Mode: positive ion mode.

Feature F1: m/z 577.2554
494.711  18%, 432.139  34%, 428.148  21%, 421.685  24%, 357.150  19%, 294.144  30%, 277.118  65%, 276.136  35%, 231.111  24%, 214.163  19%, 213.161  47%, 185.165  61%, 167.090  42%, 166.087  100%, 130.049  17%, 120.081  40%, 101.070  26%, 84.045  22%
By mass alone: 120.081 C8H10N+, 101.070 C4H9N2O+, 84.045 C4H6NO+. Commonly read as 120.081 (phenylalanine immonium), 84.045 (glutamate or glutamine fragment), though other structures fit. Retention 3.4 min.

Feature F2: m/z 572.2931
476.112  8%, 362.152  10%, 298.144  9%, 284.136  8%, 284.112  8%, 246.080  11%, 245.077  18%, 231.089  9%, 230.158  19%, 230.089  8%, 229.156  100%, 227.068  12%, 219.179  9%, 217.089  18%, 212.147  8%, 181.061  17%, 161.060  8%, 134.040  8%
Ranked ion formulas (unconfirmed): C32H41F3N3OS+ 0.26. Retention 3.4 min.

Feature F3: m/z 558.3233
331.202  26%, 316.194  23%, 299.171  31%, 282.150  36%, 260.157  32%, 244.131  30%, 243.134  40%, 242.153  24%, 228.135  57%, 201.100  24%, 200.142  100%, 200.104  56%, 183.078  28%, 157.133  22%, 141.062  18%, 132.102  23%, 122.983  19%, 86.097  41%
By mass alone: 132.102 C6H14NO2+, 86.097 C5H12N+. Commonly read as 86.097 (leucine or isoleucine immonium), though other structures fit. Retention 3.4 min.

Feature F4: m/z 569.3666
555.519  8%, 533.354  9%, 495.272  10%, 470.265  18%, 440.322  30% <C22H42N5O4+>, 389.766  9%, 357.706  8%, 357.174  10%, 342.211  10%, 341.217  17% <C16H29N4O4+>, 324.186  8% <C11H26N5O6+>, 242.152  21%, 230.160  21%, 229.157  100%, 229.119  43%, 228.172  11%, 201.124  35% <C9H17N2O3+>, 129.103  14% <C6H13N2O+>
Best ion formula, uncertain: C27H49N6O7+. Confidence 0.60. Retention 4.6 min.

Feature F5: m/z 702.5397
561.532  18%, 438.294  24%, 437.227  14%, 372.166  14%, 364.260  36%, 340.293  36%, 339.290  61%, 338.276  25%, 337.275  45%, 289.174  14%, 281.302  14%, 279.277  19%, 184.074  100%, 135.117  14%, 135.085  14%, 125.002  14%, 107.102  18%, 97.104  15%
Best ion formula, uncertain: C39H77NO7P+. This scan alone may not settle the call. Retention 6.7 min.

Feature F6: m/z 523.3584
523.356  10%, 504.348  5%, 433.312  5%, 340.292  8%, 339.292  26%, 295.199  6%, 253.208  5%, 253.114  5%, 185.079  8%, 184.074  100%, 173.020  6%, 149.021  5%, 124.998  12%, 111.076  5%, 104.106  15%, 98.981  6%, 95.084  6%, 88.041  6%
Best ion formula, uncertain: C26H53NO7P+. What was isolated is the M+1 isotope of that ion. Confidence 0.74. Retention 6.7 min.

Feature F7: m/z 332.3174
332.318  23% <precursor>, 315.319  9%, 314.303  15% <C19H40NO2+ (loss of H2O)>, 286.310  9% <C18H40NO+ (loss of CH2O2)>, 285.298  20%, 284.296  100% <C18H38NO+ (loss of CH4O2)>, 276.198  11%, 250.876  9%, 136.935  10%, 122.079  10%, 118.088  19%, 116.071  13% <C5H10NO2+>, 109.103  11%, 109.063  10%, 107.081  10%, 88.098  11%, 88.077  37% <C4H10NO+>, 85.100  12% <C6H13+>
Best ion formula, uncertain: C19H42NO3+. This scan alone may not settle the call. Confidence 0.83. Retention 6.7 min.

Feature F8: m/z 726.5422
586.528  23% <C35H73NO3P+>, 585.522  19% <C39H69O3+>, 584.507  20%, 583.501  17%, 449.347  15%, 392.287  33%, 390.274  36% <C20H41NO4P+>, 385.034  19%, 340.295  33%, 339.290  90% <C21H39O3+>, 337.273  100% <C21H37O3+>, 305.297  15%, 201.776  18%, 185.076  23%, 170.061  15% <C11H8NO+>, 131.084  17%, 119.088  16%, 109.028  18% <C6H5O2+>
Likely the lipid PE O-36:4 (C41H76NO7P, [M+H]+). Confidence 0.75. Retention 6.9 min.

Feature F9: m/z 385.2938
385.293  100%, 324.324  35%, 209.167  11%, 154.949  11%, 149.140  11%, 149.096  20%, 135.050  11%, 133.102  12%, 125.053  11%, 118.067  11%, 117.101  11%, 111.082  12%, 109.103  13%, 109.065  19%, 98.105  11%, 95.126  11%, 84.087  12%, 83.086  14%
By mass alone: 149.140 C5H17N4O+, 109.065 C7H9O+, 83.086 C6H11+. Retention 7.8 min.

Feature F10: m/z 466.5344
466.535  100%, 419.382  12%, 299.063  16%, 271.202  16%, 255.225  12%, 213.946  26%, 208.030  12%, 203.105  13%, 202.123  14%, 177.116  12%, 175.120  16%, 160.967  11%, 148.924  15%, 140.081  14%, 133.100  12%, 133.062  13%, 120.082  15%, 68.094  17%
Best ion formula, uncertain: C32H68N+. Some main peaks are unassigned, so the spectrum may be mixed. Retention 8.2 min.

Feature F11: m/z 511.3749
509.552  71%, 508.544  70%, 284.299  12%, 266.138  43% <C14H20NO4+>, 256.263  16% <C16H34NO+>, 249.133  24%, 248.129  100% <C14H18NO3+>, 230.118  19% <C14H16NO2+>, 221.118  19% <C13H17O3+>, 220.135  27%, 203.128  11%, 203.110  17%, 202.123  67% <C13H16NO+>, 193.122  11% <C12H17O2+>, 175.112  17% <C12H15O+>, 147.121  14%, 119.050  13%, 89.060  13%
Ion C28H51N2O6+, likely [M+NH4]+ of C28H47NO6; structure open. Another ion of the same compound would help confirm this. Confidence 0.85. Retention 9.0 min.

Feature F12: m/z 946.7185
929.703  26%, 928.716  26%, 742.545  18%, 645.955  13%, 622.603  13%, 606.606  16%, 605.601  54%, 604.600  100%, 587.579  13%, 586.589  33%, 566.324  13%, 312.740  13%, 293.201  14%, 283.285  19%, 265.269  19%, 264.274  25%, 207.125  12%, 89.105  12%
Likely the lipid Hex2Cer 40:1;O2 (C52H99NO13, [M+H]+). Retention 9.1 min.

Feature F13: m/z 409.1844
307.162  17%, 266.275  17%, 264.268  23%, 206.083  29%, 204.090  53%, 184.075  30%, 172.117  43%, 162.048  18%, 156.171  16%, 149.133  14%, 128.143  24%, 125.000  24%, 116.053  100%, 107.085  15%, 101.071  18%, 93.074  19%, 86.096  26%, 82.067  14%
By mass alone: 149.133 C11H17+, 128.143 C8H18N+, 107.085 C8H11+, 101.071 C4H9N2O+, 86.096 C5H12N+. Retention 9.5 min.

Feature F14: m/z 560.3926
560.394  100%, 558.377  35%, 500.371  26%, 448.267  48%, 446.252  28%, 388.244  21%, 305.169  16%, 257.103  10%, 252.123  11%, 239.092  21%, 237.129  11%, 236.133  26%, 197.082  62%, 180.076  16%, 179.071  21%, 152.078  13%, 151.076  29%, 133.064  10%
Precursor loses C2H4O2 to 500.371. By mass alone: 151.076 C9H11O2+. Retention 9.8 min.

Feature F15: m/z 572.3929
572.393  100% <precursor>, 513.374  4%, 512.369  10% <C30H51NNaO4+ (loss of C2H4O2)>, 461.273  6% <C24H40NNaO6+•>, 460.265  17% <C24H39NNaO6+>, 401.253  4%, 400.248  10% <C22H35NNaO4+>, 348.142  4% <C16H23NNaO6+>, 317.169  4%, 268.143  3%, 267.143  6%, 266.140  15% <C14H20NO4+>, 249.131  5%, 248.129  23% <C14H18NO3+>, 230.117  3% <C14H16NO2+>, 220.136  5%, 202.124  14%, 177.092  4%
Best ion formula, uncertain: C32H55NNaO6+. Confidence 0.51. Retention 10.0 min.

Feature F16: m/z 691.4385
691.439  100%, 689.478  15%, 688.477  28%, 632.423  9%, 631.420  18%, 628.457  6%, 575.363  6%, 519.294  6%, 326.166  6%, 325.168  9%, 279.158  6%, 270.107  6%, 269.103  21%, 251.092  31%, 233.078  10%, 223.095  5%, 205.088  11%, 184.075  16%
Precursor loses C2H4O2 to 631.420. Retention 10.4 min.

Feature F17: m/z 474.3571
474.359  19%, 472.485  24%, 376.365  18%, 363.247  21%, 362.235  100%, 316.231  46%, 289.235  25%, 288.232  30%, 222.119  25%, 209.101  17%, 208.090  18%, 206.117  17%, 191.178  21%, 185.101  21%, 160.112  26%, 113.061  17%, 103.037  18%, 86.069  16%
Best ion formula, uncertain: C29H48NO4+. This scan alone may not settle the call. Some main peaks are unassigned, so the spectrum may be mixed. Retention 10.5 min.

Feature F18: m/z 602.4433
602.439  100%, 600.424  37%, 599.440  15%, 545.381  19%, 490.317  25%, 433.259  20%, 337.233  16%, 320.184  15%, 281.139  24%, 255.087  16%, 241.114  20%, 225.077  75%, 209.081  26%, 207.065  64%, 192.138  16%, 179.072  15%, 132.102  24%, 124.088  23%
Ranked ion formulas (unconfirmed): C36H60NO6+ 0.28. By mass alone: 132.102 C6H14NO2+. Retention 10.6 min.

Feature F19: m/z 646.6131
628.604  10% <C42H78NO2+ (loss of H2O)>, 558.542  8%, 554.518  8%, 282.283  8%, 280.263  20% <C18H34NO+>, 272.267  9%, 265.271  16%, 264.269  100% <C18H34N+>, 262.256  12%, 253.269  12%, 250.261  10%, 217.139  9%, 211.147  9% <C16H19+>, 165.112  9%, 135.114  11%, 98.982  9%, 97.065  9% <C6H9O+>, 95.052  12%
Likely the lipid Cer 42:3;O2 (C42H79NO3, [M+H]+). Confidence 0.90. Retention 12.8 min.

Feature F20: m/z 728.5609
629.556  13%, 589.564  15%, 392.288  25%, 391.280  17%, 390.276  22% <C20H41NO4P+>, 341.297  13%, 340.325  12%, 339.291  69%, 337.274  40% <C21H37O3+>, 294.312  19%, 185.079  12%, 184.076  100% <C12H10NO+>, 125.104  12%, 124.086  12%, 123.118  14%, 112.122  15%, 86.101  12%, 67.983  13%
Best ion formula, uncertain: C41H79NO7P+. Confidence 0.75. Retention 13.1 min.

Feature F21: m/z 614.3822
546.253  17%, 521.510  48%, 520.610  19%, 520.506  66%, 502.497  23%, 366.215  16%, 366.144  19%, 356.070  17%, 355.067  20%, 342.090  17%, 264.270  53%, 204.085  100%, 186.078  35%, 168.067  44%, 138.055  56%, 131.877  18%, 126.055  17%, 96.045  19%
By mass alone: 138.055 C7H8NO2+, 96.045 C5H6NO+. Retention 13.2 min.

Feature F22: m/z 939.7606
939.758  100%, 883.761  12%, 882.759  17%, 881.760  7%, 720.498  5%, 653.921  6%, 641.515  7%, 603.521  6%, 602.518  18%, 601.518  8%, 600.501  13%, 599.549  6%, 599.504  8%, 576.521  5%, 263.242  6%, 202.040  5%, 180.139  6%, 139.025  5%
Best ion formula, uncertain: C57H104NaO8+. Another ion of the same compound would help confirm this. Retention 13.2 min.

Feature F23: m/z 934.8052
883.759  19% <C56H101NO6+•>, 882.763  44% <C57H102O6+•>, 881.764  47% <C57H101O6+ (loss of 2 H2O + NH3)>, 617.510  15% <C39H69O5+>, 604.527  20%, 603.526  26%, 602.513  54% <C38H68NO4+>, 601.519  100% <C39H69O4+>, 600.507  33%, 599.503  68%, 589.447  13%, 363.342  11%, 339.288  11% <C21H39O3+>, 337.276  12% <C24H35N+•>, 277.286  11%, 263.234  16%, 261.220  16% <C18H29O+>, 180.059  12%
Best ion formula, uncertain: C57H108NO8+. Confidence 0.75. Retention 13.2 min.

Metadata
Source given for the study: Pseudomonas aeruginosa group
MS platform: maXis
Material: sputum (uncultured)
Dataset: WinCF pH Experiments
Repository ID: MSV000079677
